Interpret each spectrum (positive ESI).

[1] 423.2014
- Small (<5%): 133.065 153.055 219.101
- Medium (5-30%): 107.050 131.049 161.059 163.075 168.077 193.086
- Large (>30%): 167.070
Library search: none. No confident formula. Small ions: 168.077 C7H10N3O2+, 107.050 C7H7O+. RT = 135 s

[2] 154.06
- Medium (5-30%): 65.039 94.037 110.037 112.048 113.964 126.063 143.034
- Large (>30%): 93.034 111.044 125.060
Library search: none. No confident formula. Small ions: 111.044 C6H7O2+. RT = 113 s

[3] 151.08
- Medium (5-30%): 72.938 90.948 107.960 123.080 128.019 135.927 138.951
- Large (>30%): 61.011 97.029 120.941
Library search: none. No confident formula. RT = 105 s

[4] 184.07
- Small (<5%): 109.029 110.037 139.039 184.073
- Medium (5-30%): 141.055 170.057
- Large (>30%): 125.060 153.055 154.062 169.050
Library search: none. No confident formula. Small ions: 141.055 C7H9O3+. RT = 115 s

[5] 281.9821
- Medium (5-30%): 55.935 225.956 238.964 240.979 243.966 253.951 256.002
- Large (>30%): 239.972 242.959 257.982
Likely inorganic or metal-containing ion. RT = 119 s

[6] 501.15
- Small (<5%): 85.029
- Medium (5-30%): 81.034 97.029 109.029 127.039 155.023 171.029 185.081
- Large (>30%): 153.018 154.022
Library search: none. No confident formula. Small ions: 127.039 C6H7O3+, 109.029 C6H5O2+, 97.029 C5H5O2+, 81.034 C5H5O+. RT = 114 s

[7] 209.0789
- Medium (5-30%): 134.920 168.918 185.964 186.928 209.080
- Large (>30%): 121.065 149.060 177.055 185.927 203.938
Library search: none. No confident formula. RT = 106 s

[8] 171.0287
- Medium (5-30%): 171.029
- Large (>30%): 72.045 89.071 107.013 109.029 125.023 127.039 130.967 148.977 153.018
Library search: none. No confident formula. Small ions: 127.039 C6H7O3+, 125.023 C6H5O3+, 109.029 C6H5O2+. RT = 115 s

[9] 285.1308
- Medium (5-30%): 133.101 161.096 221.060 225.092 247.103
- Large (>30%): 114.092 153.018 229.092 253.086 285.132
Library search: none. No confident formula. Small ions: 114.092 C6H12NO+. RT = 135 s

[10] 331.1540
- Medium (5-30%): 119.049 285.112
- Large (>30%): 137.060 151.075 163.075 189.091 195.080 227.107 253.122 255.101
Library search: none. No confident formula. RT = 109 s

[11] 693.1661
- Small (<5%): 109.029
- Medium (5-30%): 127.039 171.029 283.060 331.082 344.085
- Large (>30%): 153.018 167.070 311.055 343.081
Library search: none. No confident formula. Small ions: 127.039 C6H7O3+. RT = 86 s

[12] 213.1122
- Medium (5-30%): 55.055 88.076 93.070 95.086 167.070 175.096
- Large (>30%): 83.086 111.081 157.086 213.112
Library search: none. No confident formula. Small ions: 111.081 C7H11O+, 93.070 C7H9+, 88.076 C4H10NO+, 83.086 C6H11+, 55.055 C4H7+. RT = 111 s

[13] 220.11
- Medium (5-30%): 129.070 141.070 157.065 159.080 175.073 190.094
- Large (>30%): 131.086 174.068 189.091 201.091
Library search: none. No confident formula. Small ions: 141.070 C11H9+, 131.086 C10H11+, 129.070 C10H9+. RT = 126 s

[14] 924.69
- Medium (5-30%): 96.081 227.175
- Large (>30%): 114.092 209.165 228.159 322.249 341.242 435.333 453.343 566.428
Likely formula C48H90N8O9 ([M+H]+, ion C48H91N8O9+). What was isolated is the M+1 isotope of that ion. RT = 134 s

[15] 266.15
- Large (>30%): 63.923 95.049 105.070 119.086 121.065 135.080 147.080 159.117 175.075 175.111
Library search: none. No confident formula. Small ions: 159.117 C12H15+, 121.065 C8H9O+, 119.086 C9H11+, 105.070 C8H9+, 95.049 C6H7O+. RT = 100 s

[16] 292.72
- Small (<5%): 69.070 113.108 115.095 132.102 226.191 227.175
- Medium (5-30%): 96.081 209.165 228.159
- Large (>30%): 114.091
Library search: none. No confident formula. RT = 111 s

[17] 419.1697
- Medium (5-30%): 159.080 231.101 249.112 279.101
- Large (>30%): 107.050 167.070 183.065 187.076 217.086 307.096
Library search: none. No confident formula. Small ions: 107.050 C7H7O+. RT = 126 s

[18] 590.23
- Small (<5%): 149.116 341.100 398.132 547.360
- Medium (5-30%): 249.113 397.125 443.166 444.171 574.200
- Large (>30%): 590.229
Tentative composition C28H38NaO12+. What was isolated is the M+1 isotope of that ion. RT = 124 s

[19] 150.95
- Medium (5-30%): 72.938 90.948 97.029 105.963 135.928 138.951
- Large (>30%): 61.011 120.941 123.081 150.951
Likely inorganic or metal-containing ion. RT = 105 s

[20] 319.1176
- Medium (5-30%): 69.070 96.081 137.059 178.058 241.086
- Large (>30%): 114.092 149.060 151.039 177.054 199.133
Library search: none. No confident formula. Small ions: 114.092 C6H12NO+, 96.081 C6H10N+, 69.070 C5H9+. RT = 111 s

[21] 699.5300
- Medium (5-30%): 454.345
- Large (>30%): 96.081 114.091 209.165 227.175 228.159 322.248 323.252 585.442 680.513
Tentatively NCCCCCC(=O)NCCCCCC(=O)NCCCCCC(=O)NCCCCCC(=O)NCCCCCC(=O)NCCCCCC(=O)O (C36H68N6O7, [M+H]+). What was isolated is the M+2 isotope of that ion. RT = 122 s

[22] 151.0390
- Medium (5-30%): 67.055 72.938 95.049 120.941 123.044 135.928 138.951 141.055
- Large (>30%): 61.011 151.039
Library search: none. No confident formula. Small ions: 123.044 C7H7O2+, 95.049 C6H7O+, 67.055 C5H7+. RT = 91 s

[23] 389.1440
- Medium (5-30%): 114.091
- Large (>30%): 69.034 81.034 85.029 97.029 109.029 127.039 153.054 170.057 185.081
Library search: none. No confident formula. Small ions: 127.039 C6H7O3+, 109.029 C6H5O2+, 85.029 C4H5O2+, 81.034 C5H5O+, 69.034 C4H5O+. RT = 131 s

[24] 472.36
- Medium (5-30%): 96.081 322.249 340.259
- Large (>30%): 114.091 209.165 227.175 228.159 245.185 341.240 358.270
Tentative composition C24H47N4O5+. What was isolated is the M+1 isotope of that ion. RT = 101 s

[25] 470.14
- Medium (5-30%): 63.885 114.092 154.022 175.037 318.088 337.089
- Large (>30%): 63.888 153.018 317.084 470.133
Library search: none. No confident formula. Small ions: 114.092 C6H12NO+. RT = 103 s

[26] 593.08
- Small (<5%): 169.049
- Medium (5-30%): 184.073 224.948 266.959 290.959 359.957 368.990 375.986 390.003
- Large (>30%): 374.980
Likely inorganic or metal-containing ion. RT = 114 s

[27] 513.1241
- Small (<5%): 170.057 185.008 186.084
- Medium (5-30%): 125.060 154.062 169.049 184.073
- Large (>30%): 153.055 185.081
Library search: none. No confident formula. Small ions: 153.055 C8H9O3+, 125.060 C7H9O2+. RT = 114 s

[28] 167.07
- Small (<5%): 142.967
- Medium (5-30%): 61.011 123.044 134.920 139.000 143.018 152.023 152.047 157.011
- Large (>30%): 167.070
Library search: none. No confident formula. Small ions: 123.044 C7H7O2+. RT = 119 s

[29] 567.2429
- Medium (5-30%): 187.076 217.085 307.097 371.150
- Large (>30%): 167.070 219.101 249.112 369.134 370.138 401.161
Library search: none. No confident formula. RT = 124 s

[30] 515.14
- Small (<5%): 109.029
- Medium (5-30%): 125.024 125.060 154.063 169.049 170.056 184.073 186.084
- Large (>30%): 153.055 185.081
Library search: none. No confident formula. Small ions: 170.056 C6H8N3O3+, 125.060 C7H9O2+, 125.024 C6H5O3+. RT = 115 s

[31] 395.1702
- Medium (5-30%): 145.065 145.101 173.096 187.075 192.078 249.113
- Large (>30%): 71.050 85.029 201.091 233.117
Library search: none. No confident formula. Small ions: 145.101 C11H13+, 85.029 C4H5O2+, 71.050 C4H7O+. RT = 124 s

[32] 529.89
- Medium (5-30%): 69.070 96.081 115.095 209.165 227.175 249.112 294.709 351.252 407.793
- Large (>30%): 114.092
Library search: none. No confident formula. Small ions: 114.092 C6H12NO+, 96.081 C6H10N+, 69.070 C5H9+. RT = 129 s

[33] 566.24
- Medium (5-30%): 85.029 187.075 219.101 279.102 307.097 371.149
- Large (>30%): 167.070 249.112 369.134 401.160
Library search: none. No confident formula. Small ions: 85.029 C4H5O2+. RT = 124 s

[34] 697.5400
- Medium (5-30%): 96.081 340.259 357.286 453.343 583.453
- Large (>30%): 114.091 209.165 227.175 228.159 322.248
Likely formula C36H69N7O6 ([M+H]+, ion C36H70N7O6+). What was isolated is the M+1 isotope of that ion. RT = 108 s

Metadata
Organism: Euphorbiaceae
MS platform: Q-Exactive Plus
Preparation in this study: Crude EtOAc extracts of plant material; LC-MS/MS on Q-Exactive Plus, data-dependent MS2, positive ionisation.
Method: Q-Exactive Plus, ddMS2, positive mode
Setting: New Caledonia
Material: plant crude extract
Extract: ethyl acetate
Title: New Caledonian Euphorbiaceae part2
Accession: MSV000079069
